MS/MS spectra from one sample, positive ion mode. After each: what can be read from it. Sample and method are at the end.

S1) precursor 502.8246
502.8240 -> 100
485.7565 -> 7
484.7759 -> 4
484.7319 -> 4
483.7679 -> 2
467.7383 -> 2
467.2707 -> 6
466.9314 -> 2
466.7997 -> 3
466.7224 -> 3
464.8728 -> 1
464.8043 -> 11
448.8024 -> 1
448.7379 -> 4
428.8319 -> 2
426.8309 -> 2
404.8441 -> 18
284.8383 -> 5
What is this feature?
Reads as inorganic or metal-containing ion. Estimated probability 0.65. tR 91 s.

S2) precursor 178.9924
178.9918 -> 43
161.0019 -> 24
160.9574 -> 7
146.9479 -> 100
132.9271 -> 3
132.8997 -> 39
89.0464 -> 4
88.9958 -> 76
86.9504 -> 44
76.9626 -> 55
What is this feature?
Reads as inorganic or metal-containing ion. Estimated probability 0.65. tR 96 s.

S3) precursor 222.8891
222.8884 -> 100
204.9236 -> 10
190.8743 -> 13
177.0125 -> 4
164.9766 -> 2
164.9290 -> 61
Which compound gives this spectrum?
Reads as inorganic or metal-containing ion. Estimated probability 0.65. tR 101 s.

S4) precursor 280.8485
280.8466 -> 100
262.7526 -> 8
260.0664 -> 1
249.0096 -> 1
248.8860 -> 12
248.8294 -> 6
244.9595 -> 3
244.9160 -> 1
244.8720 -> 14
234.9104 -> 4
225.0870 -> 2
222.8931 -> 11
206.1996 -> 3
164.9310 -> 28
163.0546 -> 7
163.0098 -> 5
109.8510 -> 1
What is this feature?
Reads as inorganic or metal-containing ion. Estimated probability 0.65. tR 103 s.

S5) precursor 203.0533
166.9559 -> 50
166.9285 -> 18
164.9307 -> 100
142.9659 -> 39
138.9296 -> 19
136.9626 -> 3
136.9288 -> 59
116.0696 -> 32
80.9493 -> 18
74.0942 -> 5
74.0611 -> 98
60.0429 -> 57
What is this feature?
Reads as inorganic or metal-containing ion. A better scan would help confirm this. Estimated probability 0.78. tR 106 s.

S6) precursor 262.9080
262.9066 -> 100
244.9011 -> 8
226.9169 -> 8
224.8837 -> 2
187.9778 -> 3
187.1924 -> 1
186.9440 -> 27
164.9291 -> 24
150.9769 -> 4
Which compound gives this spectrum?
Reads as inorganic or metal-containing ion. Estimated probability 0.65. tR 112 s.

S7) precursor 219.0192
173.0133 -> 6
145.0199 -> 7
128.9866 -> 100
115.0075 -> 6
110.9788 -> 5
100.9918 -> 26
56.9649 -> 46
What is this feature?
Reads as calcium adduct ion (CaC6H11O6+). Estimated probability 0.86. tR 114 s.

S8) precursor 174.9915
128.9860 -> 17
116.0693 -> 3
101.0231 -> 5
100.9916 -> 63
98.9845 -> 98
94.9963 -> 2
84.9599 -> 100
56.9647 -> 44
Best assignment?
Reads as inorganic or metal-containing ion. Estimated probability 0.80. tR 115 s.

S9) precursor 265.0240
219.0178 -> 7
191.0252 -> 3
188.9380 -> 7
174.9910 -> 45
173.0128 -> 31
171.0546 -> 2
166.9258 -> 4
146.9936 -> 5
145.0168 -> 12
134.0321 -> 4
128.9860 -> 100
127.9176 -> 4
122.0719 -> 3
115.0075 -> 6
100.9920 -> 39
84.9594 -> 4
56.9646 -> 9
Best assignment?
Reads as calcium adduct ion (CaC7H13O8+). Estimated probability 0.84. tR 115 s.

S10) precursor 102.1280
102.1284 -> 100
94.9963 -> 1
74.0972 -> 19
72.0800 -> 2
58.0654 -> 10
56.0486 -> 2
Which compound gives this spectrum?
Assigned ions: 74.0972 C4H12N+, 72.0800 C4H10N+, 58.0654 C3H8N+. [M+H]+ of C6H15N, probably Triethylamine, CCN(CC)CC. Class: Organonitrogen compounds. Estimated probability 0.77. tR 116 s.
Structure candidates for C6H15N [M+H]+, most likely first: Triethylamine, CCN(CC)CC: 0.77 | not listed: 0.23

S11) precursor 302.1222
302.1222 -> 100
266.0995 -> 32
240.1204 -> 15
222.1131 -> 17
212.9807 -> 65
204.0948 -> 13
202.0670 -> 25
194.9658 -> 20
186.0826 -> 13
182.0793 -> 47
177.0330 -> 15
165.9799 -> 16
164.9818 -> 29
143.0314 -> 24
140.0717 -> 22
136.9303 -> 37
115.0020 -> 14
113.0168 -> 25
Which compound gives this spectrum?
Assigned ions: 182.0793 C7H13NNaO3+, 143.0314 C4H8NaO4+. Ion formula probably C11H21NNaO7+. tR 118 s.

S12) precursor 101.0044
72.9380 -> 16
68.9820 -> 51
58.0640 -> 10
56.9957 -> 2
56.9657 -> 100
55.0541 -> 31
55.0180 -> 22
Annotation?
Reads as inorganic or metal-containing ion. Estimated probability 0.80. tR 119 s.

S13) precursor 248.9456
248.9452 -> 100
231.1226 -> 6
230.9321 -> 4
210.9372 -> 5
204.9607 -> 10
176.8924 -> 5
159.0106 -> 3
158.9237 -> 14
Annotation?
Reads as inorganic or metal-containing ion. Estimated probability 0.65. tR 122 s.

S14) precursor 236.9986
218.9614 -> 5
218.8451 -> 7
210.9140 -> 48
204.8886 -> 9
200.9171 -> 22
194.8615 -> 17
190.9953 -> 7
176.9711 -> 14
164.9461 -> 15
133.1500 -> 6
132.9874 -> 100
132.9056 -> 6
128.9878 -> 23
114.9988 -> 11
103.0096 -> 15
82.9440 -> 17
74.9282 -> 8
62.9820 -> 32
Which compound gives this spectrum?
Reads as inorganic or metal-containing ion. Estimated probability 0.65. tR 127 s.

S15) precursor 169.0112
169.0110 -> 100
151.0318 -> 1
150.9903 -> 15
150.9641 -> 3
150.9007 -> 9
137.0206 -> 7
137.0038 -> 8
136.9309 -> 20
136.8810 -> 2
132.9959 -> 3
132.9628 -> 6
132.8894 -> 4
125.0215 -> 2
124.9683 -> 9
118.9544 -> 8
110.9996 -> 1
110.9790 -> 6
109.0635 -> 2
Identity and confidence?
Reads as inorganic or metal-containing ion. Estimated probability 0.65. tR 127 s.

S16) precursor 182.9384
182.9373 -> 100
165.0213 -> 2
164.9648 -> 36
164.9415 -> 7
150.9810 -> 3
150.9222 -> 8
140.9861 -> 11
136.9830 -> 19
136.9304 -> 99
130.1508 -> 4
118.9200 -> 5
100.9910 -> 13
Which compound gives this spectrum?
Composition C5H2ClNaO2P+; not identified further. A better scan would help confirm this. tR 128 s.

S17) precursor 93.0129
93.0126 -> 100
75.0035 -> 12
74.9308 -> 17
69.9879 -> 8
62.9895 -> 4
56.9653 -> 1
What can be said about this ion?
Reads as inorganic or metal-containing ion. A better scan would help confirm this. Estimated probability 0.75. tR 129 s.

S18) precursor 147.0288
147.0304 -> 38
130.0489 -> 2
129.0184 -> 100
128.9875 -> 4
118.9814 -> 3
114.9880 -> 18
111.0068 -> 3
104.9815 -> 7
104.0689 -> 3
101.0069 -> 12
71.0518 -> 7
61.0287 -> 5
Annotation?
Assigned ions: 129.0184 C5H5O4+, 104.9815 C2HO5+, 61.0287 C2H5O2+. [M+H]+ of C5H6O5; best candidate, uncertain: 3-hydroxypent-2-enedioic acid, O=C(O)C=C(O)CC(=O)O. Estimated probability 0.55. tR 136 s.
Structure candidates for C5H6O5 [M+H]+, most likely first: 3-hydroxypent-2-enedioic acid, O=C(O)C=C(O)CC(=O)O: 0.55 | not listed: 0.45

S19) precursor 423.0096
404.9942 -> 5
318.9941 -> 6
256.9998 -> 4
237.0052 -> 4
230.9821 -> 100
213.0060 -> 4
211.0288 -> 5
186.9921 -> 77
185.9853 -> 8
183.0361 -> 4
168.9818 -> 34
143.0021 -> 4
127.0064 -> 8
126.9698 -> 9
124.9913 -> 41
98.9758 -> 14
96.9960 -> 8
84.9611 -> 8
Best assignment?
Reads as metal adduct ion. Estimated probability 0.51. tR 137 s.

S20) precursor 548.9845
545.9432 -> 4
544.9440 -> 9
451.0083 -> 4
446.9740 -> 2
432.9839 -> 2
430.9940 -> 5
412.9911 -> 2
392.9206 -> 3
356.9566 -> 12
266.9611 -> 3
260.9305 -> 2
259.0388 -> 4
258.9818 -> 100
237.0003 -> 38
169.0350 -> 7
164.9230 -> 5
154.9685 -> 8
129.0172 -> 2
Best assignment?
Reads as inorganic or metal-containing ion. Estimated probability 0.80. tR 144 s.

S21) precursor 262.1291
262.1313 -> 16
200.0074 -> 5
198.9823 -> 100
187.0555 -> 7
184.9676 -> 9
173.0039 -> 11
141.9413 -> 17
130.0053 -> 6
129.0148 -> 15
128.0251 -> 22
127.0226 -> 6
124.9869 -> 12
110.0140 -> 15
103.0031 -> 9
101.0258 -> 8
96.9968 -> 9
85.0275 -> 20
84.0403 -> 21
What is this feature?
Composition C11H20NO6+; not identified further. A better scan would help confirm this. Much of the strong signal is not assigned to this ion. tR 151 s.

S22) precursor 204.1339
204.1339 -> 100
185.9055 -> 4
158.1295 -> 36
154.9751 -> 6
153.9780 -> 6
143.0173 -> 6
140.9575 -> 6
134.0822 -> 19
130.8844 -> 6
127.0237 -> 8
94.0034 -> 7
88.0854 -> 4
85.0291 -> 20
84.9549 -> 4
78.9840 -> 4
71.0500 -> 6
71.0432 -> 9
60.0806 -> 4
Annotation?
Ion C8H18N3O3+, likely [M+H]+ of C8H17N3O3; structure open. A better scan would help confirm this. Estimated probability 0.81. tR 157 s.
Structure candidates for C8H17N3O3 [M+H]+, most likely first: CN=C(NC)NCCCC(O)C(=O)O (in silico): 0.17 | not listed: 0.83

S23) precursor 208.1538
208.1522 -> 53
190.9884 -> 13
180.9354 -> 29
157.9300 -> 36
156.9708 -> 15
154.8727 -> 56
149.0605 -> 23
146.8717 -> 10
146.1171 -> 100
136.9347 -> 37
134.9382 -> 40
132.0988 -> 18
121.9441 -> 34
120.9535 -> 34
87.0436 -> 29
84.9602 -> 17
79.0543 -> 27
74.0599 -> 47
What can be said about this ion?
Unknown. tR 158 s.

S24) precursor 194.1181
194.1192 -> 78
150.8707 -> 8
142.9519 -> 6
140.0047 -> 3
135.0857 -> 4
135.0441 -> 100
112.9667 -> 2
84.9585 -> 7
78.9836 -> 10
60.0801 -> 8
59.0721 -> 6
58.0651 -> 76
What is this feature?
Fragment formulas: 135.0441 C8H7O2+, 60.0801 C3H10N+, 58.0651 C3H8N+. [M]+ of C11H16NO2; best candidate, uncertain: (4-carboxyphenyl)methyl-trimethylazanium, C[N+](C)(C)Cc1ccc(C(=O)O)cc1. Estimated probability 0.55. tR 159 s.
Structure candidates for C11H16NO2 [M]+, most likely first: (4-carboxyphenyl)methyl-trimethylazanium, C[N+](C)(C)Cc1ccc(C(=O)O)cc1: 0.55 | (3-carboxyphenyl)methyl-trimethylazanium, C[N+](C)(C)Cc1cccc(C(=O)O)c1: 0.06 | not listed: 0.39

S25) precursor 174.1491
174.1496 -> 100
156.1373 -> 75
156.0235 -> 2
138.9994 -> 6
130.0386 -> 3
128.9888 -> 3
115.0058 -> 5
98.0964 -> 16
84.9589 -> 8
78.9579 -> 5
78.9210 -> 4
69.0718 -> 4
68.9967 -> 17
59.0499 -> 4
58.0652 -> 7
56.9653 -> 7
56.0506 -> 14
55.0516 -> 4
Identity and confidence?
Fragments: 98.0964 C6H12N+, 58.0652 C3H8N+. Composition C9H20NO2+; not identified further. tR 161 s.

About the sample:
Sample origin: Mus musculus
Acquired on: 6545 Q-TOF LC/MS
This injection: latitude and longitude as deposited: 40.00 N, 83.02 W; material: bronchoalveolar lavage fluid; health: healthy; treatment: untreated control; extract: chloroform-methanol-water (1:3:1)
Study: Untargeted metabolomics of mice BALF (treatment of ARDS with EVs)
